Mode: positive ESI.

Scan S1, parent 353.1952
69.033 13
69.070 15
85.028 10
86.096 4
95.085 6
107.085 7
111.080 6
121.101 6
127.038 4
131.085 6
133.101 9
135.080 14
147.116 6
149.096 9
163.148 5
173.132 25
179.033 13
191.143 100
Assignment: C19H29O6+; most likely C19H28O6 as [M+H]+. No structure assigned. (p = 0.71). Elutes at 220 s.
Fragment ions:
- 69.033 C4H5O+
- 69.070 C5H9+
- 85.028 C4H5O2+
- 95.085 C7H11+
- 107.085 C8H11+
- 111.080 C7H11O+
- 121.101 C9H13+
- 127.038 C6H7O3+
- 131.085 C10H11+
- 133.101 C10H13+
- 135.080 C9H11O+
- 147.116 C11H15+
- 149.096 C10H13O+
- 163.148 C12H19+
- 173.132 C13H17+
- 179.033 C9H7O4+
- 191.143 C13H19O+

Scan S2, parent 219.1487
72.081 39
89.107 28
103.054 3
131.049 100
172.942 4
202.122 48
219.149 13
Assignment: Likely Cinnamoyl putrescin, NCCCCNC(=O)C=Cc1ccccc1 or a close isomer (C13H18N2O, [M+H]+). Likely class: Cinnamic acids and derivatives. (p = 0.84). Elutes at 221 s.
Ranked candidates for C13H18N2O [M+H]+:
- Cinnamoyl putrescin, NCCCCNC(=O)C=Cc1ccccc1: 0.34
- something else: 0.66
Fragment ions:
- 72.081 C4H10N+
- 89.107 C4H13N2+
- 131.049 C9H7O+
- 202.122 C13H16NO+
- 219.149 C13H19N2O+ precursor

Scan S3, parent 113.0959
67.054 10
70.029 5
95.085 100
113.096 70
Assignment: Tentatively 2-methylcyclohexanone, CC1CCCCC1=O (C7H12O, [M+H]+). (p = 0.67). Elutes at 224 s.
Ranked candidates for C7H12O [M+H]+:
- 2-methylcyclohexanone, CC1CCCCC1=O: 0.67
- something else: 0.33
Fragment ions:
- 67.054 C5H7+
- 95.085 C7H11+
- 113.096 C7H13O+ precursor

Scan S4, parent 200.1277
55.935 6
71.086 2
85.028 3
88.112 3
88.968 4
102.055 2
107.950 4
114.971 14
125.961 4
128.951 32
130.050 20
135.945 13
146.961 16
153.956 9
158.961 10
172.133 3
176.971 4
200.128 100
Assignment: Tentative composition C10H18NO3+. Elutes at 224 s.

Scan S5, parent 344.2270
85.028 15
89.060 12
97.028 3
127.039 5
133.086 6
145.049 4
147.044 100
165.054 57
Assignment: [M+NH4]+ of C14H30O8, probably heptaethylene glycol, OCCOCCOCCOCCOCCOCCOCCO. Likely class: Organooxygen compounds. (p = 0.83). Elutes at 225 s.
Ranked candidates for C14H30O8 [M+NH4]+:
- heptaethylene glycol, OCCOCCOCCOCCOCCOCCOCCO: 0.83
- something else: 0.17
Fragment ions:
- 85.028 C4H5O2+
- 89.060 C4H9O2+
- 127.039 C6H7O3+
- 133.086 C6H13O3+
- 145.049 C6H9O4+
- 147.044 C9H7O2+
- 165.054 C9H9O3+

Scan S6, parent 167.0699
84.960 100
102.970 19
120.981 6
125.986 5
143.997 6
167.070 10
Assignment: Tentative composition C9H11O3+. The call may need more than this one scan. Much of the strong signal is not assigned to this ion. Elutes at 226 s.

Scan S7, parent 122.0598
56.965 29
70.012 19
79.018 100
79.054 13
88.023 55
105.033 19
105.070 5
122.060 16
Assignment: The ion is C7H8NO+. Likely class: Benzene and substituted derivatives. A better scan would help confirm this. (p = 0.98). Elutes at 227 s.
Fragment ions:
- 79.018 C5H3O+
- 79.054 C6H7+
- 105.033 C7H5O+
- 122.060 C7H8NO+ precursor

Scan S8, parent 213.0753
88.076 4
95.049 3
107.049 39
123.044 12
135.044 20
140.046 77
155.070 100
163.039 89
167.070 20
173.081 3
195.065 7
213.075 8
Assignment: Tentatively Danielone, COc1cc(C(=O)CO)cc(OC)c1O or a related isomer (C10H12O5, [M+H]+). Likely class: Organooxygen compounds. (p = 0.53). Elutes at 238 s.
Ranked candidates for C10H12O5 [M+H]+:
- Danielone, COc1cc(C(=O)CO)cc(OC)c1O: 0.44
- something else: 0.56
Fragment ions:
- 107.049 C7H7O+
- 123.044 C7H7O2+
- 135.044 C8H7O2+
- 140.046 C7H8O3+•
- 155.070 C8H11O3+
- 163.039 C9H7O3+
- 167.070 C9H11O3+
- 195.065 C10H11O4+
- 213.075 C10H13O5+ precursor

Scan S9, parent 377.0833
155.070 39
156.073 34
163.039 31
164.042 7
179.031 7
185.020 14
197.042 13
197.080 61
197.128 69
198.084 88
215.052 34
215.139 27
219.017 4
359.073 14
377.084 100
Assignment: The ion is C16H18NaO9+. Elutes at 239 s.

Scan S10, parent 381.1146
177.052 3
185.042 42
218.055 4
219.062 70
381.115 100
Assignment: Tentatively COc1cc(C(C)=O)cc(OC)c1OC1OC(CO)C(O)C(O)C1O or a related isomer (C16H22O9, [M+Na]+). Likely class: Organooxygen compounds. (p = 0.51). Elutes at 241 s.
Ranked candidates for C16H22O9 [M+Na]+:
- COc1cc(C(C)=O)cc(OC)c1OC1OC(CO)C(O)C(O)C1O: 0.16
- something else: 0.84
Fragment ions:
- 177.052 C8H10NaO3+
- 185.042 C6H10NaO5+
- 219.062 C10H12NaO4+
- 381.115 C16H22NaO9+ precursor

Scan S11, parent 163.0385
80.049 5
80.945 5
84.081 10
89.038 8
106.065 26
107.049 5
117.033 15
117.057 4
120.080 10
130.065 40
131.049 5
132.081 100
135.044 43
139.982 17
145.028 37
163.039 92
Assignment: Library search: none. Formula: undetermined. Precursor loses H2O to 145.028, CO to 135.044, CH2O2 to 117.033. Fragments with one fitting formula: 89.038 C7H5+, 84.081 C5H10N+. Elutes at 242 s.

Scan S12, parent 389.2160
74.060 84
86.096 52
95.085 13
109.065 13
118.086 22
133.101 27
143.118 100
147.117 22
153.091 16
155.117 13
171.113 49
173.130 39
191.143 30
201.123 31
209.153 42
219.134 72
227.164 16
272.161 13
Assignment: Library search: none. Formula: undetermined. Precursor loses C6H10O5 to 227.164, C6H12O6 to 209.153. Fragments with one fitting formula: 171.113 C8H15N2O2+, 155.117 C8H15N2O+, 153.091 C9H13O2+, 147.117 C11H15+, 143.118 C7H15N2O+, 133.101 C10H13+, 118.086 C5H12NO2+, 109.065 C7H9O+, 95.085 C7H11+, 86.096 C5H12N+, 74.060 C3H8NO+. Elutes at 247 s.

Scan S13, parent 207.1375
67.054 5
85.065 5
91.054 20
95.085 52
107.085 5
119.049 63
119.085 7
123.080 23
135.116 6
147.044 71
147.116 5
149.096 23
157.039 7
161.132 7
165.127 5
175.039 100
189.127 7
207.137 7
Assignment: The ion is C13H19O2+. (p = 0.92). Elutes at 250 s.
Fragment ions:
- 67.054 C5H7+
- 85.065 C5H9O+
- 91.054 C7H7+
- 95.085 C7H11+
- 107.085 C8H11+
- 119.049 C8H7O+
- 119.085 C9H11+
- 123.080 C8H11O+
- 135.116 C10H15+
- 147.116 C11H15+
- 149.096 C10H13O+
- 161.132 C12H17+
- 165.127 C11H17O+
- 189.127 C13H17O+
- 207.137 C13H19O2+ precursor

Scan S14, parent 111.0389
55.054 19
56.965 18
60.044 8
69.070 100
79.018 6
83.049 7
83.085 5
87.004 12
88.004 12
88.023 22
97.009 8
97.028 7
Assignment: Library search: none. Formula: undetermined. Fragments with one fitting formula: 60.044 C2H6NO+. Elutes at 254 s.

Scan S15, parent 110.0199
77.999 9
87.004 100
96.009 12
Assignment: Reads as magnesium adduct ion (MgC2H4N3O+). A better scan would help confirm this. (p = 0.90). Elutes at 256 s.

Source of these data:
Sample origin: Nicotiana benthamiana
Mass spectrometer: Q Exactive
Preparation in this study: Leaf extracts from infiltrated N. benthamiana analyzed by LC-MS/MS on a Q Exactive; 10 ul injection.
Sample metadata: treatment: no labeled substrate; genotype: expressing PmSPS2; material: leaf
Project: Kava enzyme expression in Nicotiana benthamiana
